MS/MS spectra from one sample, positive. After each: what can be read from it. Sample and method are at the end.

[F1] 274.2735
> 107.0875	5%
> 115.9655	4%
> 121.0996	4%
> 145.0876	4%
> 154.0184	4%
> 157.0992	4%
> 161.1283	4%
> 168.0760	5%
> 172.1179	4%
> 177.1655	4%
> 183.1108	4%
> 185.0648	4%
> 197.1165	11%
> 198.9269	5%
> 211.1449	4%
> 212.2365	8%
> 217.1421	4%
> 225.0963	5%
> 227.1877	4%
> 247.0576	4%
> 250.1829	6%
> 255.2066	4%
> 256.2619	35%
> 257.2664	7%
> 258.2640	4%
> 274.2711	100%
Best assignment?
Precursor loses H2O to 256.2619. Retention 313 s.

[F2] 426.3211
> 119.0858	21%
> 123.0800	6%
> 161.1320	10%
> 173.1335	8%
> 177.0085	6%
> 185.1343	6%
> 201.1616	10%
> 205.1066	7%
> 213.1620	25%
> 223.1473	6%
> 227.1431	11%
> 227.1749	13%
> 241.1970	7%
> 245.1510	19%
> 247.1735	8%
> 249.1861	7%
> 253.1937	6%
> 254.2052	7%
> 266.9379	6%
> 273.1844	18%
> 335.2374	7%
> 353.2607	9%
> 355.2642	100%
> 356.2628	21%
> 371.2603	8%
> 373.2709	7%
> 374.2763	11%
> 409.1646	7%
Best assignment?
Fragments: 227.1431 C16H19O+, 161.1320 C12H17+, 119.0858 C9H11+. Composition C24H44NO5+; not identified further. Retention 314 s.

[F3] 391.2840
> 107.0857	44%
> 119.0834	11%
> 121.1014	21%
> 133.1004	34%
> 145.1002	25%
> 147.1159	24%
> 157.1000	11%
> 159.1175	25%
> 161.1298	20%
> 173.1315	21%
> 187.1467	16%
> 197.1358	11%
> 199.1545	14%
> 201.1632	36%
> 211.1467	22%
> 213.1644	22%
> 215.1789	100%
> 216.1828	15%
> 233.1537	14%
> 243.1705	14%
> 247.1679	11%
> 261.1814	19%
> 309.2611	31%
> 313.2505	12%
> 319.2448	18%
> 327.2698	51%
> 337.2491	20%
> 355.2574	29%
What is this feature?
Assigned ions: 215.1789 C16H23+, 201.1632 C15H21+, 133.1004 C10H13+, 107.0857 C8H11+. C24H39O4+; most likely C24H38O4 as [M+H]+. No structure assigned. Class: Steroids and steroid derivatives. (p = 0.81). Retention 325 s.
Structure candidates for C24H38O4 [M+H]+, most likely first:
3alpha,12beta-Dihydroxy-5beta-chol-9(11)-en-24-oic Acid, CC(CCC(=O)O)C1CCC2C3CCC4CC(O)CCC4(C)C3=CC(O)C12C (30%)
7beta-Hydroxy-12-oxo-5beta-cholan-24-oic Acid, CC(CCC(=O)O)C1CCC2C3C(O)CC4CCCCC4(C)C3CC(=O)C12C (8%)
3a,7k-chenodeoxy-cholic-acid, CC(CCC(=O)O)C1CCC2C3C(=O)CC4CC(O)CCC4(C)C3CCC12C (5%)
CC(CC(O)C(=O)O)C1CCC2C3CCC4CCCCC4(C)C3CC(=O)C12C (4%)
not listed (53%)

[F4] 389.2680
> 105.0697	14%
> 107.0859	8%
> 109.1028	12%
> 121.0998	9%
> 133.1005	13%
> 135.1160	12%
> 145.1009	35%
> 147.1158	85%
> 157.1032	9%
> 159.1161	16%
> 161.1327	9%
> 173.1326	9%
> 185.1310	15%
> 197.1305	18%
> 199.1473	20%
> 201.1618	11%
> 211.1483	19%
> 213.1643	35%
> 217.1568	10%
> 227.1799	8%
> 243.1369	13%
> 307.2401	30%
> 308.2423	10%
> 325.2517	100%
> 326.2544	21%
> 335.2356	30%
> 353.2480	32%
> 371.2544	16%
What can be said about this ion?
Fragments: 325.2517 C23H33O+, 147.1158 C11H15+, 145.1009 C11H13+. Tentatively 3,12-Diketocholanic acid, CC(CCC(=O)O)C1CCC2C3CCC4CC(=O)CCC4(C)C3CC(=O)C12C (C24H36O4, [M+H]+). Class: Steroids and steroid derivatives. (p = 0.68). Retention 341 s.
Structure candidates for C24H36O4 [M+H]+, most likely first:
3,12-Diketocholanic acid, CC(CCC(=O)O)C1CCC2C3CCC4CC(=O)CCC4(C)C3CC(=O)C12C (68%)
7,12-Dioxo-5beta-cholan-24-oic acid, CC(CCC(=O)O)C1CCC2C3C(=O)CC4CCCCC4(C)C3CC(=O)C12C (3%)
not listed (29%)

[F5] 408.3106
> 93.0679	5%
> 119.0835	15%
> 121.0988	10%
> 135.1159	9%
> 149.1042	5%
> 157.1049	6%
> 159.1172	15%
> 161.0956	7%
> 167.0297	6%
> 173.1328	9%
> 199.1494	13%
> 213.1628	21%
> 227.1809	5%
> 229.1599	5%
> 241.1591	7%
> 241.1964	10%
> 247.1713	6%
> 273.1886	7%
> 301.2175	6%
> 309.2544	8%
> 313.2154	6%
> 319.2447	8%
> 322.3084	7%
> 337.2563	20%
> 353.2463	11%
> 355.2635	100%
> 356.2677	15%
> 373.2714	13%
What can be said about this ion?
C24H42NO4+; most likely C24H38O4 as [M+NH4]+. No structure assigned. Class: Steroids and steroid derivatives. A better scan would help confirm this. (p = 0.84). Retention 347 s.
Structure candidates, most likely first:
7alpha-hydroxy-3-oxo-5beta-cholan-24-oate, CC(CCC(=O)O)C1CCC2C3C(O)CC4CC(=O)CCC4(C)C3CCC12C as [M+NH4]+ (25%)
3a,7k-chenodeoxy-cholic-acid, CC(CCC(=O)O)C1CCC2C3C(=O)CC4CC(O)CCC4(C)C3CCC12C as [M+NH4]+ (11%)
12alpha-hydroxy-3-oxo-5beta-cholan-24-oate, CC(CCC(=O)O)C1CCC2C3CCC4CC(=O)CCC4(C)C3CC(O)C12C as [M+NH4]+ (9%)
CC(CCC(=O)O)C1CCC2C3C(O)CC4CC(N)CCC4(C)C3CC(O)C12C as [M+H]+ (5%)
12-Ketolithocholic acid, CC(CCC(=O)O)C1CCC2C3CCC4CC(O)CCC4(C)C3CC(=O)C12C as [M+NH4]+ (3%)
not listed (47%)

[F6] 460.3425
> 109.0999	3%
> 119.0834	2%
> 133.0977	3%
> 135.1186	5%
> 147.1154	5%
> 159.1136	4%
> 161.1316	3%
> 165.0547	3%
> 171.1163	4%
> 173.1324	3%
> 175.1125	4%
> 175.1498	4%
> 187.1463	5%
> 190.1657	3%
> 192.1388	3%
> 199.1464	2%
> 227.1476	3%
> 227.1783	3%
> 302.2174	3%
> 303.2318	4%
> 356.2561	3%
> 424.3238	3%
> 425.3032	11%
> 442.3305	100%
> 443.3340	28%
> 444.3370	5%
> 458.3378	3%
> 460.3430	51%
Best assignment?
Fragment formulas: 442.3305 C28H44NO3+, 425.3032 C28H41O3+, 303.2318 C20H31O2+. C28H46NO4+; most likely C28H45NO4 as [M+H]+. No structure assigned. (p = 0.78). Retention 368 s.

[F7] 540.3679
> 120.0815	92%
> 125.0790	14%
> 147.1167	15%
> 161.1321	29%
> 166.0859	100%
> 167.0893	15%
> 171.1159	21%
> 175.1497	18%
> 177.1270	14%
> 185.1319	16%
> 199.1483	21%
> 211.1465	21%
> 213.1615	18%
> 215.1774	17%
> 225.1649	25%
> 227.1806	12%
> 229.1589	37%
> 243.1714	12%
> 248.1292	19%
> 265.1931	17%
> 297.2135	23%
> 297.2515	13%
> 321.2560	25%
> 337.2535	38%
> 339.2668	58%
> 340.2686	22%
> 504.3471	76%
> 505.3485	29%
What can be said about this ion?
Peaks explained: 504.3471 C33H46NO3+, 339.2668 C24H35O+, 229.1589 C16H21O+, 166.0859 C9H12NO2+, 161.1321 C12H17+, 120.0815 C8H10N+. Tentatively Phe-DCA, CC(CCC(=O)NC(Cc1ccccc1)C(=O)O)C1CCC2C3CCC4CC(O)CCC4(C)C3CC(O)C12C (C33H49NO5, [M+H]+). Class: Steroids and steroid derivatives. (p = 0.69). Retention 377 s.
Structure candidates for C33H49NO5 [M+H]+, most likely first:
Phe-DCA, CC(CCC(=O)NC(Cc1ccccc1)C(=O)O)C1CCC2C3CCC4CC(O)CCC4(C)C3CC(O)C12C (69%)
Phenylalanine conjugated chenodeoxycholic acid, CC(CCC(=O)NC(Cc1ccccc1)C(=O)O)C1CCC2C3C(O)CC4CC(O)CCC4(C)C3CCC12C (4%)
not listed (27%)

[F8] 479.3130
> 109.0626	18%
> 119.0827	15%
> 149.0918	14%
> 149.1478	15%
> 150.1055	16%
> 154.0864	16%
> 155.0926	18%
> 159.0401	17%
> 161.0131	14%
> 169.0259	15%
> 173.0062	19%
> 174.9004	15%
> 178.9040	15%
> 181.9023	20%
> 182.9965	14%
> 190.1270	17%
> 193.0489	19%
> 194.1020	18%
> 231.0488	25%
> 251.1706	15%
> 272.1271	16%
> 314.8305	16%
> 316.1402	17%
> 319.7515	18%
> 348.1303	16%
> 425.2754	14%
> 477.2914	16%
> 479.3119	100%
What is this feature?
Ion formula probably C29H44NaO4+. A better scan would help confirm this. Some main peaks are unassigned, so the spectrum may be mixed. Retention 384 s.

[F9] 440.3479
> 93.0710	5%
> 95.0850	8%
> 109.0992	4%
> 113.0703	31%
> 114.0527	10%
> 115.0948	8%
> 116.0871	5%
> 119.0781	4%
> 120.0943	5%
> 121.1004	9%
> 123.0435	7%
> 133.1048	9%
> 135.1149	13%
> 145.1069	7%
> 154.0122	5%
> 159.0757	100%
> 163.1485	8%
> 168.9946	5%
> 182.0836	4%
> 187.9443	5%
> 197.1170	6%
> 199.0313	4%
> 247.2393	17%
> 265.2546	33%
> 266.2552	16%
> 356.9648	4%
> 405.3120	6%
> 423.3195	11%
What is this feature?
Fragments: 423.3195 C24H43N2O4+, 163.1485 C12H19+, 159.0757 C6H11N2O3+, 121.1004 C9H13+, 113.0703 C5H9N2O+, 95.0850 C7H11+. C24H46N3O4+; most likely C24H45N3O4 as [M+H]+. No structure assigned. Class: Carboxylic acids and derivatives. (p = 0.77). Retention 416 s.

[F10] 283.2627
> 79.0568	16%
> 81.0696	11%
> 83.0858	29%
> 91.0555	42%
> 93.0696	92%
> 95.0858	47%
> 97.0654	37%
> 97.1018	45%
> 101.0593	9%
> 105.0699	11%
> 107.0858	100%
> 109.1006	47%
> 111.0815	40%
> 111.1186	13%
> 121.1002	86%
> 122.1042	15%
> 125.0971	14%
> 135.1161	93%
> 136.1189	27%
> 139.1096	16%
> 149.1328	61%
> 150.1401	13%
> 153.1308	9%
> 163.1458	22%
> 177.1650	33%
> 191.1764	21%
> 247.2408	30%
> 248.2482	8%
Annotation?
Peaks explained: 135.1161 C10H15+, 107.0858 C8H11+. C18H35O2+; most likely C18H34O2 as [M+H]+. No structure assigned. Class: Fatty Acyls. (p = 0.86). Retention 424 s.

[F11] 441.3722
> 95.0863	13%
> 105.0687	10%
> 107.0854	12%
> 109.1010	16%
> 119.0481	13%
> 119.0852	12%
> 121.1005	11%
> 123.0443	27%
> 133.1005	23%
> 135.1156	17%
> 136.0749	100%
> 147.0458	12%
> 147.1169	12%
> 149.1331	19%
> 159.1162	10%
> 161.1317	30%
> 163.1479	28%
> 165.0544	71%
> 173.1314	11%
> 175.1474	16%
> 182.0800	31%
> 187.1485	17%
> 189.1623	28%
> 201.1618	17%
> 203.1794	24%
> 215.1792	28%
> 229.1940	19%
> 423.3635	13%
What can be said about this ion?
Assigned ions: 215.1792 C16H23+, 163.1479 C12H19+, 161.1317 C12H17+, 123.0443 C7H7O2+. Composition C30H49O2+; not identified further. (p = 0.99). Retention 438 s.
Structure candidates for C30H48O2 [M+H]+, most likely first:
Soyaspongenol C, CC1(C)C=CC2(C)CCC3(C)C(=CCC4C5(C)CCC(O)C(C)(CO)C5CCC43C)C2C1 (27%)
allobetulone, CC1(C)CCC23CCC4(C)C(CCC5C6(C)CCC(=O)C(C)(C)C6CCC54C)C2C1OC3 (11%)
betulone, C=C(C)C1CCC2(CO)CCC3(C)C(CCC4C5(C)CCC(=O)C(C)(C)C5CCC43C)C12 (11%)
not listed (51%)

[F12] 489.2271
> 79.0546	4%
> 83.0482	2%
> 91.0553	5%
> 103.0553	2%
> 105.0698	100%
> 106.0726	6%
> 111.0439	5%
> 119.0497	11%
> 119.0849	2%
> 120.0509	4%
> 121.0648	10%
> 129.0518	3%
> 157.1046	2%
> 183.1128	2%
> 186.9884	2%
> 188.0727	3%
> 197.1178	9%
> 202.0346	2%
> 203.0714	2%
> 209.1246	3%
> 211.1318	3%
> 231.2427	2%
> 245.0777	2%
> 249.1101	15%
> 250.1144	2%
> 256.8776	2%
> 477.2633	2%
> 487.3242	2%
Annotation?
Ion formula probably C30H33O6+. This ion alone may not settle the call. (p = 0.81). Retention 451 s.

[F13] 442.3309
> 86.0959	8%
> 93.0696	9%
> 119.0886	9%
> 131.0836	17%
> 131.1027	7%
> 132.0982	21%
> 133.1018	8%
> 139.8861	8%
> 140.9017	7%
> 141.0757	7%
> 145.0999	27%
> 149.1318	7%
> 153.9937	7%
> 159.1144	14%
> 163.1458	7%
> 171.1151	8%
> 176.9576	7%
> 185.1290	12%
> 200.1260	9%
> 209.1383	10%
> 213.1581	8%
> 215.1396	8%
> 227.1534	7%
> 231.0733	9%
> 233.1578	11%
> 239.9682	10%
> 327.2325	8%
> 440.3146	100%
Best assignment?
Ion formula probably C28H44NO3+. Retention 473 s.

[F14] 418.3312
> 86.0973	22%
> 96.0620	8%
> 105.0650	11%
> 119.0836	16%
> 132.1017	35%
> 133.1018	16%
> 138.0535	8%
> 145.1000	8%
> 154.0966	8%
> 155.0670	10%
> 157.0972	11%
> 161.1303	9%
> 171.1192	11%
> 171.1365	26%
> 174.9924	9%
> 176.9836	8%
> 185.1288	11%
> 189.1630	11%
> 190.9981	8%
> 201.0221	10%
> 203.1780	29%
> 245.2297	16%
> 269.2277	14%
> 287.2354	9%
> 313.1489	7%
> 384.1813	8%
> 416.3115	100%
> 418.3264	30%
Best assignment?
Main product ions: 287.2354 C20H31O+, 203.1780 C15H23+, 189.1630 C14H21+, 145.1000 C11H13+, 133.1018 C10H13+, 132.1017 C6H14NO2+. Composition C26H44NO3+; not identified further. Retention 479 s.

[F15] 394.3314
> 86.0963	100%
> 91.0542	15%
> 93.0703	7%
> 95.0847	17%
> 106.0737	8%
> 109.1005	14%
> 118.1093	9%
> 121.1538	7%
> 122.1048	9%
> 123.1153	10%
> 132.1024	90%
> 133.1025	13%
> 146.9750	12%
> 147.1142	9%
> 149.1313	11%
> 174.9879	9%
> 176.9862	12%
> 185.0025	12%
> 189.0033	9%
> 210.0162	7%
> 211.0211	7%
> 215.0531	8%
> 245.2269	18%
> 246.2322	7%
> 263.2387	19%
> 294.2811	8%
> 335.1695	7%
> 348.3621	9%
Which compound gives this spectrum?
Fragments: 149.1313 C11H17+, 132.1024 C6H14NO2+, 109.1005 C8H13+, 95.0847 C7H11+, 91.0542 C7H7+, 86.0963 C5H12N+. Likely the lipid FA 18:2 amide of leucine (C24H43NO3, [M+H]+). (p = 0.76). Retention 479 s.

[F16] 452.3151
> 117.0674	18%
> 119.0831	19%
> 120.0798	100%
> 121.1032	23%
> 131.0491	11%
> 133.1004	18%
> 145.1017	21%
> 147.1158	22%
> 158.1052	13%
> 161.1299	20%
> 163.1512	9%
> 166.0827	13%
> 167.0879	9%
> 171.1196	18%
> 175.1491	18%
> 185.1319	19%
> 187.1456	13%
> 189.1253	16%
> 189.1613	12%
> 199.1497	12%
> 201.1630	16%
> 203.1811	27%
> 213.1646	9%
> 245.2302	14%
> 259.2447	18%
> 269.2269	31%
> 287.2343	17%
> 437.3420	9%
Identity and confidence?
Assigned ions: 201.1630 C15H21+, 185.1319 C14H17+, 147.1158 C11H15+, 145.1017 C11H13+, 133.1004 C10H13+, 120.0798 C8H10N+. Tentatively the lipid FA 20:4 amide of phenylalanine (C29H41NO3, [M+H]+). Retention 482 s.

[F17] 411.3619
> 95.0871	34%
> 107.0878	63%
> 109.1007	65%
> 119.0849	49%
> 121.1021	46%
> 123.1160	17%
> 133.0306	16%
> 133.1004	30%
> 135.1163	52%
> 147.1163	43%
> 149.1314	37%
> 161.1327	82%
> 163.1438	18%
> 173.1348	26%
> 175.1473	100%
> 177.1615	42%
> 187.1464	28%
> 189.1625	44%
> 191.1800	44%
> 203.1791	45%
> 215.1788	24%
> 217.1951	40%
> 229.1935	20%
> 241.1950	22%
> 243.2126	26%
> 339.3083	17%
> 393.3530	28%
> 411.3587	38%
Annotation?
Main product ions: 203.1791 C15H23+, 175.1473 C13H19+, 161.1327 C12H17+, 135.1163 C10H15+, 119.0849 C9H11+, 109.1007 C8H13+. C29H47O+; most likely C29H46O as [M+H]+. No structure assigned. (p = 0.82). Retention 487 s.
Structure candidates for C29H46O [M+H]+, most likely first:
CC1(C)CCC2CCC3(C)C(=CCC4C5(C)CCC(=O)C(C)(C)C5CCC43C)C2C1 (29%)
CC1CCC2(C)CCC3(C)C(=CCC4C5(C)CCC(=O)C(C)C5CCC43C)C2C1C (3%)
not listed (68%)

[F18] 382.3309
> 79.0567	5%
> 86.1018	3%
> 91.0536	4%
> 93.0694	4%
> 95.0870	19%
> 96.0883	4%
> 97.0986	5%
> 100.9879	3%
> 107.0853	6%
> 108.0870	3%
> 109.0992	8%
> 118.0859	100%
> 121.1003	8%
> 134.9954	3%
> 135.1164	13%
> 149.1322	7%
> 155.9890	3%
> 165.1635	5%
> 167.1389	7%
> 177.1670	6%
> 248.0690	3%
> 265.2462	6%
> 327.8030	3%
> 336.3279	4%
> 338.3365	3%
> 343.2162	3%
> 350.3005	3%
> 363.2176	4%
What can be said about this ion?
C23H44NO3+; most likely C23H43NO3 as [M+H]+. No structure assigned. A better scan would help confirm this. (p = 0.71). Retention 488 s.

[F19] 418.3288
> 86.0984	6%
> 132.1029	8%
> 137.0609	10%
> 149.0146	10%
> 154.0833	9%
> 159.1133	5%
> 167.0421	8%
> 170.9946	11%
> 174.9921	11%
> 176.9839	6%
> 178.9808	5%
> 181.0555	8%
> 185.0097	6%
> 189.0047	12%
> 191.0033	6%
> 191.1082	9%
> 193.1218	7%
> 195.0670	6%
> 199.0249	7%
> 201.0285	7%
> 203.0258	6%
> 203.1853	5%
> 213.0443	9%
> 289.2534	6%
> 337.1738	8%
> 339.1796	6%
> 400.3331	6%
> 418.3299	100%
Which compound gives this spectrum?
Composition C24H45NNaO3+; not identified further. This ion alone may not settle the call. Retention 500 s.

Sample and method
Organism: Mus musculus
Instrument: impact
Study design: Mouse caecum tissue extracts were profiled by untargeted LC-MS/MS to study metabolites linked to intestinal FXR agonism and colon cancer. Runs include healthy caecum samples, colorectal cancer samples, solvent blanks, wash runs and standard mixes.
Material: caecum tissue
Health: healthy
Method: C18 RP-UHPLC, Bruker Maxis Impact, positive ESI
Extract: methanol-water (1:1)
Title: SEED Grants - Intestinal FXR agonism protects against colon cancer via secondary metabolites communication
Tags: SEED Grants, Mouse, GNPS, Metabolomics
Accession: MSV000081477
